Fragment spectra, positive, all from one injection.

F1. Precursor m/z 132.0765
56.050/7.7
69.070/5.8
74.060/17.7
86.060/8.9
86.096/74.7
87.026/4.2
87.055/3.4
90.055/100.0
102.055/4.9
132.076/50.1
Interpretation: [M+H]+ of C4H9N3O2, probably Creatine, CN(CC(=O)O)C(=N)N. Likely class: Carboxylic acids and derivatives. (p = 0.87). It comes off at 0.4 min.
Possible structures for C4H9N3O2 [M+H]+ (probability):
- Creatine, CN(CC(=O)O)C(=N)N 0.87
- something else 0.13
Peak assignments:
- m/z 132.076 C4H10N3O2+ (precursor)
- m/z 90.055 C3H8NO2+
- m/z 74.060 C3H8NO+
- m/z 56.050 C3H6N+

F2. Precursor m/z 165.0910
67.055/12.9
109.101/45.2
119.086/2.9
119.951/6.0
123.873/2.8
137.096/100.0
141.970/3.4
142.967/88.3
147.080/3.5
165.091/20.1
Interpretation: Tentatively Duroquinone, CC1=C(C)C(=O)C(C)=C(C)C1=O (C10H12O2, [M+H]+). Likely class: Organooxygen compounds. (p = 0.66). It comes off at 2.9 min.
Possible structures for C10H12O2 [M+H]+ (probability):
- Duroquinone, CC1=C(C)C(=O)C(C)=C(C)C1=O 0.66
- something else 0.34
Peak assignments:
- m/z 165.091 C10H13O2+ (precursor)
- m/z 137.096 C9H13O+
- m/z 109.101 C8H13+
- m/z 67.055 C5H7+

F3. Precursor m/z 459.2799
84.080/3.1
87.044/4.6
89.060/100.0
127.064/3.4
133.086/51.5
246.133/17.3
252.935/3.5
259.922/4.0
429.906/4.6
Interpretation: [M+H]+ of C20H42O11, probably decaethylene glycol, OCCOCCOCCOCCOCCOCCOCCOCCOCCOCCO. Likely class: Organooxygen compounds. (p = 0.89). It comes off at 2.7 min.
Possible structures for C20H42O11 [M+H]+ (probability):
- decaethylene glycol, OCCOCCOCCOCCOCCOCCOCCOCCOCCOCCO 0.89
- something else 0.11
Peak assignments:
- m/z 133.086 C6H13O3+
- m/z 89.060 C4H9O2+
- m/z 87.044 C4H7O2+

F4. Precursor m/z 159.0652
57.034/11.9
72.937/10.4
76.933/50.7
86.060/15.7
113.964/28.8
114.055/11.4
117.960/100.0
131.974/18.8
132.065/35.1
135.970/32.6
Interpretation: By mass alone: 114.055 C5H8NO2+, 86.060 C4H8NO+, 57.034 C3H5O+. No confident formula. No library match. It comes off at 2.6 min.

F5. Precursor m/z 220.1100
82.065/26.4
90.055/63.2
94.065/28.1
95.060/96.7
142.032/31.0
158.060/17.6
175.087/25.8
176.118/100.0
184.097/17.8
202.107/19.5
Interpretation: By mass alone: 94.065 C6H8N+, 90.055 C3H8NO2+, 82.065 C5H8N+. No confident formula. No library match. It comes off at 0.5 min.

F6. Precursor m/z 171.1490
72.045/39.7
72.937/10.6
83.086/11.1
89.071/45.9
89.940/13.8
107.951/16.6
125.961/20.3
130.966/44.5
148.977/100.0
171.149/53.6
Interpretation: Tentative composition C9H19N2O+. Some main peaks are unassigned, so the spectrum may be mixed. It comes off at 2.4 min.

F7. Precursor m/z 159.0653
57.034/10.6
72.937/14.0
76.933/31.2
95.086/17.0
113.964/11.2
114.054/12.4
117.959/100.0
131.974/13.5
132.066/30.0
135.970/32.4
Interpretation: Reads as inorganic or metal-containing ion. This scan alone may not settle the call. (p = 0.78). It comes off at 3.1 min.

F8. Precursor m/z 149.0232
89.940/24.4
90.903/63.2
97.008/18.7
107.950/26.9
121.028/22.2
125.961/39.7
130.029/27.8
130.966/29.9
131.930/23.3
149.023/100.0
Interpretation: Reads as inorganic or metal-containing ion. (p = 0.80). It comes off at 0.8 min.

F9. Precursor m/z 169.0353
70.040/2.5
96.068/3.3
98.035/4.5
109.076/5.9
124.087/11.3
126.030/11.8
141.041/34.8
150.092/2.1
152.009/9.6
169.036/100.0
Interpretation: [M+H]+ of C5H4N4O3, probably Uric acid, O=c1[nH]c(=O)c2[nH]c(O)nc2[nH]1. Likely class: Imidazopyrimidines. (p = 0.87). It comes off at 0.4 min.
Possible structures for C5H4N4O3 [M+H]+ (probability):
- Uric acid, O=c1[nH]c(=O)c2[nH]c(O)nc2[nH]1 0.87
- 2,4-dihydro-1H-pyrazolo[4,3-d]pyrimidine-3,5,7-trione, O=c1[nH]c(=O)c2[nH][nH]c(=O)c2[nH]1 0.04
- something else 0.09
Peak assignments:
- m/z 169.036 C5H5N4O3+ (precursor)
- m/z 141.041 C4H5N4O2+
- m/z 126.030 C4H4N3O2+
- m/z 98.035 C3H4N3O+

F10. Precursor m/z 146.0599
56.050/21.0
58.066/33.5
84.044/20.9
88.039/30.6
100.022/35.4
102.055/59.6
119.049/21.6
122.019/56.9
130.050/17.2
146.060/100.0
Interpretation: Tentative composition C9H8NO+. It comes off at 0.5 min.

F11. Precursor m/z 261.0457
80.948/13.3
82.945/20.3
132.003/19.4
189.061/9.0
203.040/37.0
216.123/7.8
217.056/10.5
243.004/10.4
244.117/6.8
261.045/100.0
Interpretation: Losses from the precursor: CO2 to 217.056, C5H7NO3 to 132.003. No confident formula. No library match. It comes off at 0.3 min.

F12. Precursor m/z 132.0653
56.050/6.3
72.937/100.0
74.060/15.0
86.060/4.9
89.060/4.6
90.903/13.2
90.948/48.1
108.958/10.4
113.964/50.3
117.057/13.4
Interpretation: Composition C5H10NO3+; not identified further. This scan alone may not settle the call. Some main peaks are unassigned, so the spectrum may be mixed. It comes off at 0.9 min.

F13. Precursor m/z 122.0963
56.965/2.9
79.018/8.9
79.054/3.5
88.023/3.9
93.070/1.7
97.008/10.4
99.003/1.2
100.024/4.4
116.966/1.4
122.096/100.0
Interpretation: Composition C8H12N+; not identified further. It comes off at 2.7 min.

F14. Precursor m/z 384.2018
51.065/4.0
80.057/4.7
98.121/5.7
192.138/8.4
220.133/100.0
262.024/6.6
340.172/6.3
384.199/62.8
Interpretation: Tentative composition C19H30NO7+. This scan alone may not settle the call. (p = 0.82). It comes off at 2.6 min.
Peak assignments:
- m/z 384.199 C19H30NO7+ (precursor)
- m/z 220.133 C13H18NO2+
- m/z 192.138 C12H18NO+

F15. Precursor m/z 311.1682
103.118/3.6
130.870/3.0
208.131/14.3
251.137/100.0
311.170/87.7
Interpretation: Tentative composition C12H24N4NaO4+. Likely class: Carboxylic acids and derivatives. (p = 0.59). It comes off at 3.2 min.
Peak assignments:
- m/z 311.170 C12H24N4NaO4+ (precursor)
- m/z 251.137 C11H20N2NaO3+
- m/z 208.131 C10H19NNaO2+

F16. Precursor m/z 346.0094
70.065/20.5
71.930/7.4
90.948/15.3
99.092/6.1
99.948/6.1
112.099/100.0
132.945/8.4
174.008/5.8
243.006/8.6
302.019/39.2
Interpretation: Reads as iron adduct ion (FeC10H14N2O8+). (p = 0.67). It comes off at 2.6 min.

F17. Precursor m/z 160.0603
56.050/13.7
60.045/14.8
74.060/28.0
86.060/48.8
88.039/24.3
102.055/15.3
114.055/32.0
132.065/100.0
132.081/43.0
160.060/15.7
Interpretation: Composition C6H10NO4+; not identified further. Likely class: Carboxylic acids and derivatives. (p = 0.99). It comes off at 0.9 min.
Possible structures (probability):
- N-(2-hydroxyethyl)iminodiacetic acid, O=C(O)CN(CCO)CC(=O)O as [M+H-H2O]+ 0.24
- 2-(2-oxomorpholin-4-yl)acetic acid, O=C(O)CN1CCOC(=O)C1 as [M+H]+ 0.14
- 4-(2-hydroxyethyl)morpholine-2,5-dione, O=C1CN(CCO)C(=O)CO1 as [M+H]+ 0.03
- O=C1CN(CCO)CC(=O)O1 as [M+H]+ (in silico) 0.03
- something else 0.56
Peak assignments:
- m/z 160.060 C6H10NO4+ (precursor)
- m/z 132.065 C5H10NO3+
- m/z 114.055 C5H8NO2+
- m/z 102.055 C4H8NO2+
- m/z 88.039 C3H6NO2+
- m/z 86.060 C4H8NO+
- m/z 74.060 C3H8NO+
- m/z 60.045 C2H6NO+
- m/z 56.050 C3H6N+

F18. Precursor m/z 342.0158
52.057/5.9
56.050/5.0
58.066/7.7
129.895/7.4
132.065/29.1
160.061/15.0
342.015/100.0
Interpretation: By mass alone: 132.065 C5H10NO3+, 58.066 C3H8N+, 56.050 C3H6N+. No confident formula. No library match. It comes off at 0.4 min.

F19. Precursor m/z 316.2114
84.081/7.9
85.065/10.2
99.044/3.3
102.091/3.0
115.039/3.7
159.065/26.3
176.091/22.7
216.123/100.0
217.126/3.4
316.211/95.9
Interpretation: Tentatively COC(=O)CCC(=O)OCCN1C(C)(C)CC(O)CC1(C)C (C16H29NO5, [M+H]+). (p = 0.65). It comes off at 1.4 min.
Possible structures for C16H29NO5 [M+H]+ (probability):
- COC(=O)CCC(=O)OCCN1C(C)(C)CC(O)CC1(C)C 0.65
- C=C(CC(=O)OC)OOCCN1C(C)(C)CC(O)CC1(C)C 0.06
- COC(=O)CCC(=O)OCCN1C(C)(C)CCC(O)C1(C)C 0.03
- something else 0.26
Peak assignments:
- m/z 316.211 C16H30NO5+ (precursor)
- m/z 216.123 C10H18NO4+
- m/z 176.091 C7H14NO4+
- m/z 159.065 C7H11O4+
- m/z 85.065 C5H9O+
- m/z 84.081 C5H10N+

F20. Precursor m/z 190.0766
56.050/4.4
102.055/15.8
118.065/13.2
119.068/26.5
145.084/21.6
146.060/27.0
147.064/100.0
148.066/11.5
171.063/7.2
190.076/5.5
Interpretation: Reads as siloxane background ion. (p = 0.95). It comes off at 0.9 min.

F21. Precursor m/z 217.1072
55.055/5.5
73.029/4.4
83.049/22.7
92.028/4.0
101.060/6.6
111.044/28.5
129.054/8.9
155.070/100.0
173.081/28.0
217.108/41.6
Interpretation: Likely formula C10H16O5 ([M+H]+, ion C10H17O5+). (p = 0.81). It comes off at 2.8 min.
Possible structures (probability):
- Lactone G (AA-DEG), O=C1CCCCC(=O)OCCOCCO1 as [M+H]+ 0.30
- bis(2-hydroxyethyl) hexanedioate, O=C(CCCCC(=O)OCCO)OCCO as [M+H-H2O]+ 0.17
- something else 0.53
Peak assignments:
- m/z 217.108 C10H17O5+ (precursor)
- m/z 173.081 C8H13O4+
- m/z 155.070 C8H11O3+
- m/z 129.054 C6H9O3+
- m/z 111.044 C6H7O2+
- m/z 101.060 C5H9O2+
- m/z 83.049 C5H7O+
- m/z 73.029 C3H5O2+
- m/z 55.055 C4H7+

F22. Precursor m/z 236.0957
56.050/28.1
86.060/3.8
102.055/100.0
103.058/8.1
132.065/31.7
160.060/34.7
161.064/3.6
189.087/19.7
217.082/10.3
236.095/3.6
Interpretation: Tentatively Ethylenediaminetriacetic acid, O=C(O)CNCCN(CC(=O)O)CC(=O)O (C8H14N2O6, [M+H]+). Likely class: Carboxylic acids and derivatives. The selected precursor is its M+1 isotope peak. (p = 0.66). It comes off at 0.5 min.

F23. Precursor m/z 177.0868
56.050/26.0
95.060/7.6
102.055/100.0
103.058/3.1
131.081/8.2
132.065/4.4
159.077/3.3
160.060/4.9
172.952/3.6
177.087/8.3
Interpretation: [M+H]+ of C6H12N2O4, probably Ethylenediaminediacetic acid, O=C(O)CNCCNCC(=O)O. Likely class: Carboxylic acids and derivatives. (p = 0.72). It comes off at 0.6 min.
Possible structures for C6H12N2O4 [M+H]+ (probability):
- Ethylenediaminediacetic acid, O=C(O)CNCCNCC(=O)O 0.72
- 2-[2-aminoethyl(carboxymethyl)amino]acetic acid, NCCN(CC(=O)O)CC(=O)O 0.11
- something else 0.17
Peak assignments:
- m/z 177.087 C6H13N2O4+ (precursor)
- m/z 160.060 C6H10NO4+
- m/z 132.065 C5H10NO3+
- m/z 131.081 C5H11N2O2+
- m/z 102.055 C4H8NO2+
- m/z 95.060 C5H7N2+
- m/z 56.050 C3H6N+

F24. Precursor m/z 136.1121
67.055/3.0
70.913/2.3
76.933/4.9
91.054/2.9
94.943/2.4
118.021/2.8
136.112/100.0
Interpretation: Composition C9H14N+; not identified further. It comes off at 2.3 min.

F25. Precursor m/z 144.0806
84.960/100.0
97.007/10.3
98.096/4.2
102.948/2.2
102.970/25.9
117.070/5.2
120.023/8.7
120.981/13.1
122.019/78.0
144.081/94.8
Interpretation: Tentative composition C10H10N+. Possibly formed in the source. Some main peaks are unassigned, so the spectrum may be mixed. It comes off at 1.0 min.

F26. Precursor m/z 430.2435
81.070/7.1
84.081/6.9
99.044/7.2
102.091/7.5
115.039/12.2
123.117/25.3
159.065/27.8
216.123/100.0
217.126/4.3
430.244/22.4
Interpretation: [M+H]+ of C21H35NO8, probably COC(=O)CCC(=O)OCCN1C(C)(C)CC(OC(=O)CCC(=O)OC)CC1(C)C. Likely class: Carboxylic acids and derivatives. (p = 0.78). It comes off at 3.1 min.
Possible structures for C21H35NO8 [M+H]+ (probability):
- COC(=O)CCC(=O)OCCN1C(C)(C)CC(OC(=O)CCC(=O)OC)CC1(C)C 0.78
- something else 0.22
Peak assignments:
- m/z 430.244 C21H36NO8+ (precursor)
- m/z 216.123 C10H18NO4+
- m/z 159.065 C7H11O4+
- m/z 123.117 C9H15+
- m/z 115.039 C5H7O3+
- m/z 102.091 C5H12NO+
- m/z 99.044 C5H7O2+
- m/z 84.081 C5H10N+ tetrahydropyridinium (piperidine type)
- m/z 81.070 C6H9+

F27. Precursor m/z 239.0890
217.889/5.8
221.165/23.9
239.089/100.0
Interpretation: Tentative composition C10H16NaO5+. This ion alone may not settle the call. It comes off at 2.8 min.

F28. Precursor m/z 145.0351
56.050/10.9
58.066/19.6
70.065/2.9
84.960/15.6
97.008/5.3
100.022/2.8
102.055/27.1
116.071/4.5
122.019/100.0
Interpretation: No confident formula. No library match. It comes off at 0.7 min.

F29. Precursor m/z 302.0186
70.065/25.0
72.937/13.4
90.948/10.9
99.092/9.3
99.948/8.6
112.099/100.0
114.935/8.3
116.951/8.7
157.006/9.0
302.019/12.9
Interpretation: By mass alone: 99.092 C5H11N2+, 70.065 C4H8N+. Often a marker: 70.065 (proline immonium); isomers are possible. No confident formula. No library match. It comes off at 0.6 min.

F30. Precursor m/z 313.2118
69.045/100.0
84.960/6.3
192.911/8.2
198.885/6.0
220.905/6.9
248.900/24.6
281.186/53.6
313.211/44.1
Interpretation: Losses from the precursor: CH4O to 281.186. By mass alone: 69.045 C3H5N2+. Tentative formulas, best first: C16H29N2O4+, score 0.46. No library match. It comes off at 3.1 min.

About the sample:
Organism or sample type: Homo sapiens
Acquired on: Q Exactive
Study design: Human blood plasma metabolomics from healthy volunteers studied under sleep conditions: baseline versus sleep-deprived/restricted (SCD) across two visits. Plasma was sampled at several times of day.
Run details: material: blood plasma; extract: methanol-water (4:1); time: Visit2; sampling clock time: 8:05; clinical group: healthy baseline; method: C18 positive mode Q Exactive
Data set: ONR Primary - Human-Plasma
